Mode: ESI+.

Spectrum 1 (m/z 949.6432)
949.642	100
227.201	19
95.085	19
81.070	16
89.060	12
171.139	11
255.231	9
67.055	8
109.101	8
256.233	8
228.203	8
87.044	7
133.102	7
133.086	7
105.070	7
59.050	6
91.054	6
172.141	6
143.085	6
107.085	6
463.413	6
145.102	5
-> Ion C48H94NaO16+, likely [M+Na]+ of C48H94O16; structure open. This ion alone may not settle the call. Estimated probability 0.82. Elutes at 8.8 min.
Peaks:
  949.642 = C48H94NaO16+ (precursor)
  255.231 = C16H31O2+
  227.201 = C14H27O2+
  171.139 = C10H19O2+
  145.102 = C11H13+
  143.085 = C11H11+
  109.101 = C8H13+
  107.085 = C8H11+
  105.070 = C8H9+
  95.085 = C7H11+
  91.054 = C7H7+
  89.060 = C4H9O2+
  87.044 = C4H7O2+
  81.070 = C6H9+
  67.055 = C5H7+
  59.050 = C3H7O+

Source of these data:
Organism: Homo sapiens
MS platform: Q Exactive
Study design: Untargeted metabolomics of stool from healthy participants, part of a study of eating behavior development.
Method: C18 RP-UHPLC, Q Exactive, positive mode
Extract: ethanol-water (9:1)
Material: stool
Clinical group: healthy
Study: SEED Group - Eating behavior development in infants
Keywords: Metabolomics
Accession: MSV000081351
